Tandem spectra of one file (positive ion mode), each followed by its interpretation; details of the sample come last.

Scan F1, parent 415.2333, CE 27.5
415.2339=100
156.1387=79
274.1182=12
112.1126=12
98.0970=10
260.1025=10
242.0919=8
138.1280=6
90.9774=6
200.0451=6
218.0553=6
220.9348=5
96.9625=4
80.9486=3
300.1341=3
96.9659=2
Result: Low-mass fragments fit 156.1387 C9H18NO+, 138.1280 C9H16N+, 112.1126 C7H14N+, 98.0970 C6H12N+. Eluted at 52 s.

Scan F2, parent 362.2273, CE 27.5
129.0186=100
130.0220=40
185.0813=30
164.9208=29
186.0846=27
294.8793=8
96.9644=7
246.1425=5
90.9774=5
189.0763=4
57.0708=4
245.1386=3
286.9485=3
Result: Likely Tributyl citrate, CCCCOC(=O)CC(O)(CC(=O)OCCCC)C(=O)OCCCC (C18H32O7, [M+H]+). What was isolated is the M+1 isotope of that ion. Eluted at 3 s.

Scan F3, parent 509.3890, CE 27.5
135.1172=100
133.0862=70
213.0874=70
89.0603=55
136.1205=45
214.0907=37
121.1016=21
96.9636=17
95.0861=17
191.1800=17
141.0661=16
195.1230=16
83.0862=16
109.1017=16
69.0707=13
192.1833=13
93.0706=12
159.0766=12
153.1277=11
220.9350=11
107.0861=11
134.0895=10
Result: Likely formula C26H50O8 ([M+NH4]+, ion C26H54NO8+). What was isolated is the M+1 isotope of that ion. Eluted at 82 s.

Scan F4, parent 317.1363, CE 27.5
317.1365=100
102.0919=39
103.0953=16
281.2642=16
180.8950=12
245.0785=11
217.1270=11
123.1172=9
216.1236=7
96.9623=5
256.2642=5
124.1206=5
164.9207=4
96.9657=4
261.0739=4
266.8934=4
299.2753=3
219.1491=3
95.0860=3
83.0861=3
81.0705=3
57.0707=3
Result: Low-mass fragments fit 123.1172 C9H15+, 102.0919 C5H12NO+, 95.0860 C7H11+, 83.0861 C6H11+, 81.0705 C6H9+. Eluted at 66 s.

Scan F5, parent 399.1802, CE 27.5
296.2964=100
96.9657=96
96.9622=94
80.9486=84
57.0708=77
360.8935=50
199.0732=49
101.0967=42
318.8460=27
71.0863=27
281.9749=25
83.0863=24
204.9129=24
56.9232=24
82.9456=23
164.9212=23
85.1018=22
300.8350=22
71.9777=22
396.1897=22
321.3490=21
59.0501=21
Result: Low-mass fragments fit 101.0967 C6H13O+, 85.1018 C6H13+. Eluted at 3 s.

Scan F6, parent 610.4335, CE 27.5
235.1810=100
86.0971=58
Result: Low-mass fragments fit 86.0971 C5H12N+. Commonly read as 86.0971 (leucine or isoleucine immonium), though other structures fit. Eluted at 66 s.

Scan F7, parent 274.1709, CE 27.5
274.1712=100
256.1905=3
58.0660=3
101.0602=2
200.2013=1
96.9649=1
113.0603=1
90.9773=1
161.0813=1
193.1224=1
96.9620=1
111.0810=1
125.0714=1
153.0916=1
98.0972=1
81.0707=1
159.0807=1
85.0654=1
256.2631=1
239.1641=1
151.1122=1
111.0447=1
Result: Low-mass fragments fit 125.0714 C6H9N2O+. The spectrum may be mixed. Eluted at 55 s.

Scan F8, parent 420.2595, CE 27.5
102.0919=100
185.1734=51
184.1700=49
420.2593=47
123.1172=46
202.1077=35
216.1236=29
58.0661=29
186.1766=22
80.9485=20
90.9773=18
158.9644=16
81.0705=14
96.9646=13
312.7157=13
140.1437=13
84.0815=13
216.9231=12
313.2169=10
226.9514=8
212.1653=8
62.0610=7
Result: Low-mass fragments fit 140.1437 C9H18N+, 123.1172 C9H15+, 102.0919 C5H12NO+, 84.0815 C5H10N+, 81.0705 C6H9+. Eluted at 49 s.

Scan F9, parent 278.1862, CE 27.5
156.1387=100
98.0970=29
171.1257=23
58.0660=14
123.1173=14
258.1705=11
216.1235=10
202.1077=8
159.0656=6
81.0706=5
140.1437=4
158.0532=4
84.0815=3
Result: Low-mass fragments fit 156.1387 C9H18NO+, 123.1173 C9H15+, 98.0970 C6H12N+. The spectrum may be mixed. Eluted at 58 s.

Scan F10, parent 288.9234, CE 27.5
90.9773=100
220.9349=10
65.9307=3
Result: Reads as inorganic or metal-containing ion. Eluted at 2 s.

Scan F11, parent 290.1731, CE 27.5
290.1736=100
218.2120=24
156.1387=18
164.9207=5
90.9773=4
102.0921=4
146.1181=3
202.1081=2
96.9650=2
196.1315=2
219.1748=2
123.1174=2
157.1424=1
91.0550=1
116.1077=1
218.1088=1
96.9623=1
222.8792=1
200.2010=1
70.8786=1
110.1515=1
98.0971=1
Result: The ion is C15H25NNaO3+. This ion alone may not settle the call. Eluted at 51 s.

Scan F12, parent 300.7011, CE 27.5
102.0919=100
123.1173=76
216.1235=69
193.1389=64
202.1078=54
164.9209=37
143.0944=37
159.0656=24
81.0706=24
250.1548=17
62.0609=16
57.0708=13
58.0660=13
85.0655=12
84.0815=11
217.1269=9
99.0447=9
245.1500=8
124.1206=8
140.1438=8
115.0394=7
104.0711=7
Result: Low-mass fragments fit 99.0447 C5H7O2+, 85.0655 C5H9O+, 84.0815 C5H10N+, 81.0706 C6H9+. The spectrum may be mixed. Eluted at 59 s.

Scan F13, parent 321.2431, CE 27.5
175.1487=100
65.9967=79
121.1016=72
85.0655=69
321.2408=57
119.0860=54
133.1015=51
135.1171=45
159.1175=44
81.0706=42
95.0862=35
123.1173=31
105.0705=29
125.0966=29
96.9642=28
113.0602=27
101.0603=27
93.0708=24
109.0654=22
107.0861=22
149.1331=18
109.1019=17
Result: Low-mass fragments fit 159.1175 C12H15+, 149.1331 C11H17+, 135.1171 C10H15+, 133.1015 C10H13+, 125.0966 C8H13O+, 123.1173 C9H15+, 121.1016 C9H13+, 119.0860 C9H11+, 113.0602 C6H9O2+, 109.1019 C8H13+, 109.0654 C7H9O+, 107.0861 C8H11+, 105.0705 C8H9+, 101.0603 C5H9O2+, 95.0862 C7H11+, 85.0655 C5H9O+, 81.0706 C6H9+. Eluted at 77 s.

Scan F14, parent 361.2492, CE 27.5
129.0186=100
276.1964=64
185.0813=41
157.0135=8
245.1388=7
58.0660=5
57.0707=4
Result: Ion formula probably C21H33N2O3+. This ion alone may not settle the call. Much of the strong signal is not assigned to this ion. The spectrum may be mixed. Eluted at 63 s.

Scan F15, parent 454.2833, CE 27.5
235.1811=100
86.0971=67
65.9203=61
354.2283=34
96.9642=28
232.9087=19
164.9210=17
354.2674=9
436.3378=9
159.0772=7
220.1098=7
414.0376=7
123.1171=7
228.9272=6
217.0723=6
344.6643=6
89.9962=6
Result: Low-mass fragments fit 159.0772 C6H11N2O3+, 123.1171 C9H15+, 86.0971 C5H12N+. Commonly read as 86.0971 (leucine or isoleucine immonium), though other structures fit. Eluted at 56 s.

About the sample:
Organism or sample type: Homo sapiens
Mass spectrometer: Thermo Q Exactive Orbitrap
Study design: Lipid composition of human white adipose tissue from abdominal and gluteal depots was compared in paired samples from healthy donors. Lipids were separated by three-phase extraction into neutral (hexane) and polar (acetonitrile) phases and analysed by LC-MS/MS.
Material: adipose tissue
Clinical group: healthy
Extract: acetonitrile phase (polar lipids)
Sample: sample source: Abdominal WAT; extraction phase: ACN
Title: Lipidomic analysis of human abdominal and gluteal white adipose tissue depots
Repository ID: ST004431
